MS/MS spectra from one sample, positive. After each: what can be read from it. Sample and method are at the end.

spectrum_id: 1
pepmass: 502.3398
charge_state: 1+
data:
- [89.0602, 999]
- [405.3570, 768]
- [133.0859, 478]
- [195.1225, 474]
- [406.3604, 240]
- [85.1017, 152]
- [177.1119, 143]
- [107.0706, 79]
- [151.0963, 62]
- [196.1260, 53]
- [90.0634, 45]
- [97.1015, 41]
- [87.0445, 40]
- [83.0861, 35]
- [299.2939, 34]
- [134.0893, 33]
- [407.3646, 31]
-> Tentatively CCCCCCCCCCCCCCCOCCOCCOCCOCCOS(=O)(=O)O or a related isomer (C23H48O8S, [M+NH4]+). RT = 6.3 min.
Assigned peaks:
m/z 85.1017 C6H13+
m/z 89.0602 C4H9O2+
m/z 97.1015 C7H13+
m/z 107.0706 C4H11O3+
m/z 133.0859 C6H13O3+
m/z 151.0963 C6H15O4+
m/z 177.1119 C8H17O4+
m/z 195.1225 C8H19O5+
m/z 405.3570 C23H49O5+ (loss of H3NO3S)
Structure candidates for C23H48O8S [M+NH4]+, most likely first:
CCCCCCCCCCCCCCCOCCOCCOCCOCCOS(=O)(=O)O 0.65
other 0.35

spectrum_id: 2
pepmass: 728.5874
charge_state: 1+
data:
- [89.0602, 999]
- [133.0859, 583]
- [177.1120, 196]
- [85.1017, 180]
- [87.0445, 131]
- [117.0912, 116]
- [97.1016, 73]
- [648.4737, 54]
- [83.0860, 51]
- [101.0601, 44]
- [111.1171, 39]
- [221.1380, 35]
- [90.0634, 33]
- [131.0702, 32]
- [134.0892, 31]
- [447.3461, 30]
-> Tentatively CCCCCCCCCCCCCCCCCCOCCOCCOCCOCCOCCOCCOCCOCCOCCOCCO or a related isomer (C38H78O11, [M+NH4]+). Likely class: Organooxygen compounds. RT = 6.3 min.
Assigned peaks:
m/z 83.0860 C6H11+
m/z 85.1017 C6H13+
m/z 87.0445 C4H7O2+
m/z 97.1016 C7H13+
m/z 101.0601 C5H9O2+
m/z 117.0912 C6H13O2+
Structure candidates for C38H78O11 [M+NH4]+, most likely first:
CCCCCCCCCCCCCCCCCCOCCOCCOCCOCCOCCOCCOCCOCCOCCOCCO 0.53
other 0.47

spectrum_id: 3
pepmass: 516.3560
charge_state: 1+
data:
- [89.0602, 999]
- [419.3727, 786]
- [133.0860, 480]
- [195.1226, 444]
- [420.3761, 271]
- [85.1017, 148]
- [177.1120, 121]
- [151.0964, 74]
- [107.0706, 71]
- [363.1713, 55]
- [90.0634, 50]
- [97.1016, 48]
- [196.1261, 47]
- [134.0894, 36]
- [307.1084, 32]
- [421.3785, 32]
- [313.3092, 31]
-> Tentatively CCCCCCCCCCCCCCCCOCCOCCOCCOCCOS(=O)(=O)O or a related isomer (C24H50O8S, [M+NH4]+). RT = 6.5 min.
Assigned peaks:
m/z 85.1017 C6H13+
m/z 89.0602 C4H9O2+
m/z 97.1016 C7H13+
m/z 107.0706 C4H11O3+
m/z 133.0860 C6H13O3+
m/z 151.0964 C6H15O4+
m/z 177.1120 C8H17O4+
m/z 195.1226 C8H19O5+
m/z 419.3727 C24H51O5+ (loss of H3NO3S)
Structure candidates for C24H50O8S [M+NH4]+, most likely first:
CCCCCCCCCCCCCCCCOCCOCCOCCOCCOS(=O)(=O)O 0.61
other 0.39

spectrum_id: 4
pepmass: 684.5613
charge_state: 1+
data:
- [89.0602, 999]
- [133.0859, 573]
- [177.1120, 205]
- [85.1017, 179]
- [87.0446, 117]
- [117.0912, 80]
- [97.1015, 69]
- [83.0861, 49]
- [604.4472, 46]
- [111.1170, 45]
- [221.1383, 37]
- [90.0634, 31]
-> Tentatively CCCCCCCCCCCCCCCCCCOCCOCCOCCOCCOCCOCCOCCOCCOCCO or a related isomer (C36H74O10, [M+NH4]+). RT = 6.3 min.
Assigned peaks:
m/z 83.0861 C6H11+
m/z 85.1017 C6H13+
m/z 87.0446 C4H7O2+
m/z 97.1015 C7H13+
m/z 111.1170 C8H15+
m/z 117.0912 C6H13O2+
Structure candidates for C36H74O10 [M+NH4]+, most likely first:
CCCCCCCCCCCCCCCCCCOCCOCCOCCOCCOCCOCCOCCOCCOCCO 0.53
other 0.47

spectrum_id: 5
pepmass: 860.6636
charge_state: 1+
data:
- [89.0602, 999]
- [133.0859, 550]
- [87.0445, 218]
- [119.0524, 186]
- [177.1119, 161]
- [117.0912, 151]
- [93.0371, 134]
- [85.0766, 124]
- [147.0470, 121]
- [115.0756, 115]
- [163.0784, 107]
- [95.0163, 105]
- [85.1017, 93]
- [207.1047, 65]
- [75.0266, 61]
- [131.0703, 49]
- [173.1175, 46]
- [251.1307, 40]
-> Tentatively CCCCCCCCCCCCCCCCCCOCCOCCOCCOCCOCCOCCOCCOCCOCCOCCOCCOCCOCCO or a related isomer (C44H90O14, [M+NH4]+). Likely class: Organooxygen compounds. RT = 6.3 min.
Assigned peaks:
m/z 85.1017 C6H13+
m/z 87.0445 C4H7O2+
m/z 89.0602 C4H9O2+
m/z 115.0756 C6H11O2+
m/z 117.0912 C6H13O2+
m/z 131.0703 C6H11O3+
m/z 133.0859 C6H13O3+
m/z 173.1175 C9H17O3+
m/z 177.1119 C8H17O4+
Structure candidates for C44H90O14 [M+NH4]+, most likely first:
CCCCCCCCCCCCCCCCCCOCCOCCOCCOCCOCCOCCOCCOCCOCCOCCOCCOCCOCCO 0.55
other 0.45

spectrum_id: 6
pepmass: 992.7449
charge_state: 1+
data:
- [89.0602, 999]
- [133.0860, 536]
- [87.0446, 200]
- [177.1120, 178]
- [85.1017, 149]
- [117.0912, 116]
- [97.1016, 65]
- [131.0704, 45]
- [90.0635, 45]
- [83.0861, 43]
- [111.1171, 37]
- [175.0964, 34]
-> Tentatively CCCCCCCCCCCCCCCCCCOCCOCCOCCOCCOCCOCCOCCOCCOCCOCCOCCOCCOCCOCCOCCOCCO or a related isomer (C50H102O17, [M+NH4]+). RT = 6.2 min.
Assigned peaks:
m/z 83.0861 C6H11+
m/z 85.1017 C6H13+
m/z 87.0446 C4H7O2+
m/z 89.0602 C4H9O2+
m/z 97.1016 C7H13+
m/z 117.0912 C6H13O2+
m/z 131.0704 C6H11O3+
m/z 133.0860 C6H13O3+
m/z 177.1120 C8H17O4+
Structure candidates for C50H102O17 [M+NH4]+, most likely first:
CCCCCCCCCCCCCCCCCCOCCOCCOCCOCCOCCOCCOCCOCCOCCOCCOCCOCCOCCOCCOCCOCCO 0.53
CC(C)CCCCCCCCCCCCCCCOCCOCCOCCOCCOCCOCCOCCOCCOCCOCCOCCOCCOCCOCCOCCOCCO 0.04
other 0.43

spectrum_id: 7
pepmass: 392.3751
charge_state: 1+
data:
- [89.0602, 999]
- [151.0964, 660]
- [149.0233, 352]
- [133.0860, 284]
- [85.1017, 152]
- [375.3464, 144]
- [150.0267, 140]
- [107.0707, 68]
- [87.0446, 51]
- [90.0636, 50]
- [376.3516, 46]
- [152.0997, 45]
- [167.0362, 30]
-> Tentative composition C22H50NO4+. RT = 6.4 min.
Assigned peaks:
m/z 85.1017 C6H13+
m/z 87.0446 C4H7O2+
m/z 107.0707 C4H11O3+
m/z 151.0964 C6H15O4+
m/z 375.3464 C22H47O4+ (loss of NH3)
Structure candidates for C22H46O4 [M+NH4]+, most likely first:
2-[2-(2-hexadecoxyethoxy)ethoxy]ethanol, CCCCCCCCCCCCCCCCOCCOCCOCCO 0.41
other 0.59

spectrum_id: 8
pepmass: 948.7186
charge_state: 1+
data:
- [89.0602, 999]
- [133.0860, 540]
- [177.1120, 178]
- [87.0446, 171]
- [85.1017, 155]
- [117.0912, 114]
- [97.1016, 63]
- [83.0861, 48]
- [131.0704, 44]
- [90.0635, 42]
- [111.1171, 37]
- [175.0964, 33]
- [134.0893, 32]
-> Ion C48H102NO16+, likely [M+NH4]+ of C48H98O16; structure open. RT = 6.2 min.
Assigned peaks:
m/z 83.0861 C6H11+
m/z 85.1017 C6H13+
m/z 87.0446 C4H7O2+
m/z 89.0602 C4H9O2+
m/z 97.1016 C7H13+
m/z 117.0912 C6H13O2+
m/z 131.0704 C6H11O3+
m/z 133.0860 C6H13O3+
m/z 177.1120 C8H17O4+
Structure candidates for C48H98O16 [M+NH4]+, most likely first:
CCCCCCCCCCCCCCCCCCOCCOCCOCCOCCOCCOCCOCCOCCOCCOCCOCCOCCOCCOCCOCCO 0.48
other 0.52

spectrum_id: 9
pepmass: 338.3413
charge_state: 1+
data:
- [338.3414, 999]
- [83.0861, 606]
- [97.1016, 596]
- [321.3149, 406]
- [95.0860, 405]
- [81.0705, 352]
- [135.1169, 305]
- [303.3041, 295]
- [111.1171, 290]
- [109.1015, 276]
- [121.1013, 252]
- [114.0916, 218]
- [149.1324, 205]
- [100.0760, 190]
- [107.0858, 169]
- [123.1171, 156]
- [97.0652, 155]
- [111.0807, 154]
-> Ion C22H44NO+, likely [M+H]+ of C22H43NO; structure open. Likely class: Fatty Acyls. RT = 6.2 min.
Assigned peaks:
m/z 81.0705 C6H9+
m/z 83.0861 C6H11+
m/z 95.0860 C7H11+
m/z 97.0652 C6H9O+
m/z 97.1016 C7H13+
m/z 100.0760 C5H10NO+
m/z 107.0858 C8H11+
m/z 109.1015 C8H13+
m/z 111.0807 C7H11O+
m/z 111.1171 C8H15+
m/z 114.0916 C6H12NO+
m/z 121.1013 C9H13+
m/z 123.1171 C9H15+
m/z 135.1169 C10H15+
m/z 149.1324 C11H17+ (loss of C11H27NO)
m/z 303.3041 C22H39+ (loss of H2O + NH3)
m/z 321.3149 C22H41O+ (loss of NH3)
m/z 338.3414 precursor

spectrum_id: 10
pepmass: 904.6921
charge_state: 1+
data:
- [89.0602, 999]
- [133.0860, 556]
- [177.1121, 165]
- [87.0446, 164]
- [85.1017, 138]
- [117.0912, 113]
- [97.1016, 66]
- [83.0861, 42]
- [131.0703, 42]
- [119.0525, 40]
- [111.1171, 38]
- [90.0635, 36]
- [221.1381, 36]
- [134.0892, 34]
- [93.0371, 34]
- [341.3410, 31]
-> Ion C46H98NO15+, likely [M+NH4]+ of C46H94O15; structure open. RT = 6.3 min.
Assigned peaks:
m/z 83.0861 C6H11+
m/z 85.1017 C6H13+
m/z 87.0446 C4H7O2+
m/z 89.0602 C4H9O2+
m/z 97.1016 C7H13+
m/z 117.0912 C6H13O2+
m/z 131.0703 C6H11O3+
m/z 133.0860 C6H13O3+
m/z 177.1121 C8H17O4+
Structure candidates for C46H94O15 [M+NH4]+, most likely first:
CCCCCCCCCCCCCCCCCCOCCOCCOCCOCCOCCOCCOCCOCCOCCOCCOCCOCCOCCOCCO 0.48
other 0.52

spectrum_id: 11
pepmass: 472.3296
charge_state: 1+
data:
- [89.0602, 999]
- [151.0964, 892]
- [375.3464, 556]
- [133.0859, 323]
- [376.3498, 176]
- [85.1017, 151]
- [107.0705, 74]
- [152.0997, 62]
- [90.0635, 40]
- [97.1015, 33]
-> Tentatively 2-[2-(2-hexadecoxyethoxy)ethoxy]ethyl hydrogen sulfate, CCCCCCCCCCCCCCCCOCCOCCOCCOS(=O)(=O)O or a related isomer (C22H46O7S, [M+NH4]+). RT = 6.4 min.
Assigned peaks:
m/z 85.1017 C6H13+
m/z 89.0602 C4H9O2+
m/z 107.0705 C4H11O3+
m/z 133.0859 C6H13O3+
m/z 151.0964 C6H15O4+
m/z 375.3464 C22H47O4+ (loss of H3NO3S)
Structure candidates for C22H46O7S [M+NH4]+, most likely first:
2-[2-(2-hexadecoxyethoxy)ethoxy]ethyl hydrogen sulfate, CCCCCCCCCCCCCCCCOCCOCCOCCOS(=O)(=O)O 0.65
other 0.35

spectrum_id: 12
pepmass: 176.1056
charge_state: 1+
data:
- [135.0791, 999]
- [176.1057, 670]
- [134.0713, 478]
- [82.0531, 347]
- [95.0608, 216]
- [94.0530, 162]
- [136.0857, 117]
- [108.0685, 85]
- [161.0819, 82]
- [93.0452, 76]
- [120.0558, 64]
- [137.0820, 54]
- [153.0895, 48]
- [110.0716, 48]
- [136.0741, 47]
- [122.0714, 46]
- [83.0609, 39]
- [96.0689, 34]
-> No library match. No formula scored well. Low-mass fragments fit 134.0713 C7H8N3+, 120.0558 C6H6N3+. RT = 6.4 min

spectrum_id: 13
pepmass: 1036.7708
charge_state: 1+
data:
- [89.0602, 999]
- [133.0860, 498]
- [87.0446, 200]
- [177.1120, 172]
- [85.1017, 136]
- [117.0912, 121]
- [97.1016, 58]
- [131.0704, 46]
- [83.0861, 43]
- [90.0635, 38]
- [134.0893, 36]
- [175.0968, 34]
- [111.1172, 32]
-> Ion C52H110NO18+, likely [M+NH4]+ of C52H106O18; structure open. RT = 6.2 min.
Assigned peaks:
m/z 83.0861 C6H11+
m/z 85.1017 C6H13+
m/z 87.0446 C4H7O2+
m/z 89.0602 C4H9O2+
m/z 97.1016 C7H13+
m/z 117.0912 C6H13O2+
m/z 131.0704 C6H11O3+
m/z 133.0860 C6H13O3+
m/z 177.1120 C8H17O4+
Structure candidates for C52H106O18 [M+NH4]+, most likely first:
CCCCCCCCCCCCCCCCCCOCCOCCOCCOCCOCCOCCOCCOCCOCCOCCOCCOCCOCCOCCOCCOCCOCCO 0.48
other 0.52

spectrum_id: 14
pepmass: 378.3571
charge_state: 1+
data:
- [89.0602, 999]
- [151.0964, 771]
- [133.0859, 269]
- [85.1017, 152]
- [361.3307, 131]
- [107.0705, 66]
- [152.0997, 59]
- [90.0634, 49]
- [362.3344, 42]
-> Tentatively 2-[2-(2-pentadecoxyethoxy)ethoxy]ethanol, CCCCCCCCCCCCCCCOCCOCCOCCO or a related isomer (C21H44O4, [M+NH4]+). Likely class: Organooxygen compounds. RT = 6.1 min.
Assigned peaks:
m/z 85.1017 C6H13+
m/z 107.0705 C4H11O3+
m/z 151.0964 C6H15O4+
m/z 361.3307 C21H45O4+ (loss of NH3)
Structure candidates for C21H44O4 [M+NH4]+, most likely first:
2-[2-(2-pentadecoxyethoxy)ethoxy]ethanol, CCCCCCCCCCCCCCCOCCOCCOCCO 0.66
other 0.34

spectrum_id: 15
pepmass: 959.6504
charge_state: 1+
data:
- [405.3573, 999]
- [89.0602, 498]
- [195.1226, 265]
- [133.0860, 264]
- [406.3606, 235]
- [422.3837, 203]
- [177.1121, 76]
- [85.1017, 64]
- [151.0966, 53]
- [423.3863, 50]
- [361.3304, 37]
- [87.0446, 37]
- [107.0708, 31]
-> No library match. No formula scored well. Low-mass fragments fit 133.0860 C6H13O3+, 89.0602 C4H9O2+, 85.1017 C6H13+. RT = 6.2 min

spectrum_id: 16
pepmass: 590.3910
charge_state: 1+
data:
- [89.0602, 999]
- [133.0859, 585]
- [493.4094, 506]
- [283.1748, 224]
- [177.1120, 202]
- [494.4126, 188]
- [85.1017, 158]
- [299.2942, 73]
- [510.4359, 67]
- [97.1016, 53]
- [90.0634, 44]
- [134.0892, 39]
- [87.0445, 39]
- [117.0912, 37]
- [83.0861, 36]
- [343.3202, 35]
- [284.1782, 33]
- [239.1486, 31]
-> Tentative composition C27H60NO10S+. RT = 6.2 min.
Assigned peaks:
m/z 85.1017 C6H13+
m/z 89.0602 C4H9O2+
m/z 97.1016 C7H13+
m/z 133.0859 C6H13O3+
m/z 177.1120 C8H17O4+
m/z 283.1748 C12H27O7+
m/z 299.2942 C19H39O2+
m/z 493.4094 C27H57O7+ (loss of H3NO3S)
Structure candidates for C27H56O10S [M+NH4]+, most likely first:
CCCCCCCCCCCCCCCOCCOCCOCCOCCOCCOCCOS(=O)(=O)O 0.49
other 0.51

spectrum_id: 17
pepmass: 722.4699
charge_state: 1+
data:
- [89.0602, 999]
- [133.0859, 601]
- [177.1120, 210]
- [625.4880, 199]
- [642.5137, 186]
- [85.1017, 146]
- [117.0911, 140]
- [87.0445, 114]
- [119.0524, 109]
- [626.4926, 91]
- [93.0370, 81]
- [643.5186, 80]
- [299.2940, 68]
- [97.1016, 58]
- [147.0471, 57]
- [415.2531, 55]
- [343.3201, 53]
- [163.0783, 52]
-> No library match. No formula scored well. Precursor loses SO3 to 642.5137. Low-mass fragments fit 133.0859 C6H13O3+, 117.0911 C6H13O2+, 97.1016 C7H13+, 89.0602 C4H9O2+, 87.0445 C4H7O2+, 85.1017 C6H13+. RT = 6.3 min

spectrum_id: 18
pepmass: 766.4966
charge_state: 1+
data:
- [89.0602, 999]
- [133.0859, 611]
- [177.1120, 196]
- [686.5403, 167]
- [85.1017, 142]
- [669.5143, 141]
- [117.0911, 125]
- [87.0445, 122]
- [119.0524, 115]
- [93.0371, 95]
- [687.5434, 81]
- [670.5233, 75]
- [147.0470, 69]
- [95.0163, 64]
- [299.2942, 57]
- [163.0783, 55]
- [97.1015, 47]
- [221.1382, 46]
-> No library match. No formula scored well. Precursor loses SO3 to 686.5403. Low-mass fragments fit 133.0859 C6H13O3+, 117.0911 C6H13O2+, 89.0602 C4H9O2+, 87.0445 C4H7O2+, 85.1017 C6H13+. RT = 6.3 min

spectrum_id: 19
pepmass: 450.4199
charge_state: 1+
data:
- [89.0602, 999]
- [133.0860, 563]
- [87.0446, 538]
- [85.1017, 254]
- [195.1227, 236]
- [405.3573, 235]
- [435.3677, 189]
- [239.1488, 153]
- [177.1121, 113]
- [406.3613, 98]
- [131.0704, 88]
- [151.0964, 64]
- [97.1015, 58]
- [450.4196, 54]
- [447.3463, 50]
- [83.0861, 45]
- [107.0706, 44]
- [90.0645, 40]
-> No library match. No formula scored well. Low-mass fragments fit 133.0860 C6H13O3+, 131.0704 C6H11O3+, 97.1015 C7H13+, 89.0602 C4H9O2+, 87.0446 C4H7O2+, 85.1017 C6H13+. RT = 6.1 min

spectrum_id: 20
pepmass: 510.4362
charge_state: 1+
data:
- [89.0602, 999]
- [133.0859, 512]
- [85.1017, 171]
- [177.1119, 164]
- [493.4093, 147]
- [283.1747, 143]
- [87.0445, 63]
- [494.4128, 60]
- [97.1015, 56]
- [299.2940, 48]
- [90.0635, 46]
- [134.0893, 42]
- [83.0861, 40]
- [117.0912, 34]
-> Tentatively CCCCCCCCCCCCCCCOCCOCCOCCOCCOCCOCCO or a related isomer (C27H56O7, [M+NH4]+). RT = 6.3 min.
Assigned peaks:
m/z 85.1017 C6H13+
m/z 87.0445 C4H7O2+
m/z 97.1015 C7H13+
m/z 283.1747 C12H27O7+
m/z 493.4093 C27H57O7+ (loss of NH3)
Structure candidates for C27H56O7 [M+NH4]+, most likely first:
CCCCCCCCCCCCCCCOCCOCCOCCOCCOCCOCCO 0.51
other 0.49

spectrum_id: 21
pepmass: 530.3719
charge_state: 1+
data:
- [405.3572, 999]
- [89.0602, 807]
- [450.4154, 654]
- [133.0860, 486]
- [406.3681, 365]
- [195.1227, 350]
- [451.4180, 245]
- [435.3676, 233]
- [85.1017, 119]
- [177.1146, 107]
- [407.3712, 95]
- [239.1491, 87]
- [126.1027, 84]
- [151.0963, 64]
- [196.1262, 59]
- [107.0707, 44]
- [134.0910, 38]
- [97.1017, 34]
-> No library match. No formula scored well. Precursor loses SO3 to 450.4154. Low-mass fragments fit 133.0860 C6H13O3+, 126.1027 C6H12N3+, 89.0602 C4H9O2+, 85.1017 C6H13+. RT = 6.1 min

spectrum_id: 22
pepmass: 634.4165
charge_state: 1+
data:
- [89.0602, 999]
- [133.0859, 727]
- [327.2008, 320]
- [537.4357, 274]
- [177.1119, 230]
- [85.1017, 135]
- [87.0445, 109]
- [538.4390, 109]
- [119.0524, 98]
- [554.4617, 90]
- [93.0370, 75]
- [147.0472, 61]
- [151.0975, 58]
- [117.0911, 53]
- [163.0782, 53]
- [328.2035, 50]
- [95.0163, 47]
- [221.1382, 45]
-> Ion C29H64NO11S+, likely [M+NH4]+ of C29H60O11S; structure open. RT = 6.1 min.
Assigned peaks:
m/z 85.1017 C6H13+
m/z 87.0445 C4H7O2+
m/z 89.0602 C4H9O2+
m/z 93.0370 C3H9OS+
m/z 95.0163 C2H7O2S+
m/z 117.0911 C6H13O2+
m/z 119.0524 C5H11OS+
m/z 133.0859 C6H13O3+
m/z 147.0472 C6H11O2S+
m/z 151.0975 C6H15O4+
m/z 163.0782 C7H15O2S+
m/z 177.1119 C8H17O4+
m/z 221.1382 C10H21O5+
m/z 327.2008 C14H31O8+
m/z 537.4357 C29H61O8+ (loss of H3NO3S)
Structure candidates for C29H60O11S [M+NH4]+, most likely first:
CCCCCCCCCCCCCCCOCCOCCOCCOCCOCCOCCOCCOS(=O)(=O)O (in silico) 0.15
other 0.85

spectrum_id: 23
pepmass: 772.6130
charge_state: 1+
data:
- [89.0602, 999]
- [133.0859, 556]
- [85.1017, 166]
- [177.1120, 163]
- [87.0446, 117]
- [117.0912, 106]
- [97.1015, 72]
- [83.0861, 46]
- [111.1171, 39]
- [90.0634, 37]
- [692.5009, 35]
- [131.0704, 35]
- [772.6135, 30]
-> Likely CCCCCCCCCCCCCCCCCCOCCOCCOCCOCCOCCOCCOCCOCCOCCOCCOCCO or a close isomer (C40H82O12, [M+NH4]+). RT = 6.3 min.
Assigned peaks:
m/z 83.0861 C6H11+
m/z 85.1017 C6H13+
m/z 87.0446 C4H7O2+
m/z 89.0602 C4H9O2+
m/z 97.1015 C7H13+
m/z 117.0912 C6H13O2+
m/z 133.0859 C6H13O3+
m/z 177.1120 C8H17O4+
m/z 772.6135 precursor
Structure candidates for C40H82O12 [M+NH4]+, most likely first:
CCCCCCCCCCCCCCCCCCOCCOCCOCCOCCOCCOCCOCCOCCOCCOCCOCCO 0.70
other 0.30

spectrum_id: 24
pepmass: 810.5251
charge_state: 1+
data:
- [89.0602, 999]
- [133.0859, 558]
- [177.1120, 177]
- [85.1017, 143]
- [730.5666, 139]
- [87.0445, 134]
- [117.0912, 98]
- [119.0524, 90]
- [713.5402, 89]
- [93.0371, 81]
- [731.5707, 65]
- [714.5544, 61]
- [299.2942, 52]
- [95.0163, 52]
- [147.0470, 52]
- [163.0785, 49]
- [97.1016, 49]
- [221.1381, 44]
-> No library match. No formula scored well. Low-mass fragments fit 133.0859 C6H13O3+, 117.0912 C6H13O2+, 89.0602 C4H9O2+, 87.0445 C4H7O2+, 85.1017 C6H13+. RT = 6.3 min

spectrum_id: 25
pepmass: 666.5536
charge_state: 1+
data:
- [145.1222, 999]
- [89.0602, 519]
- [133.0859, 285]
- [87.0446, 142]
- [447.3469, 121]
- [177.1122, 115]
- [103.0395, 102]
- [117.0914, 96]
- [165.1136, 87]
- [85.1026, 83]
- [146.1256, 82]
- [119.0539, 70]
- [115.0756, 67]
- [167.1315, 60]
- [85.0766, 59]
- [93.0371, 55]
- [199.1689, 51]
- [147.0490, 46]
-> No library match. No formula scored well. Low-mass fragments fit 165.1136 C8H13N4+, 145.1222 C8H17O2+, 133.0859 C6H13O3+, 117.0914 C6H13O2+, 115.0756 C6H11O2+, 103.0395 C4H7O3+, 89.0602 C4H9O2+, 87.0446 C4H7O2+, 85.0766 C4H9N2+. RT = 6.1 min

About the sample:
Listed for the study as a whole: Homo sapiens, environmental samples
Instrument: Orbitrap (Q-Exactive)
Study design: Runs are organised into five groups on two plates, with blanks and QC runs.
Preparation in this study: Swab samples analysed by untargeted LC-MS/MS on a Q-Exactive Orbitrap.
Material: swab
MassIVE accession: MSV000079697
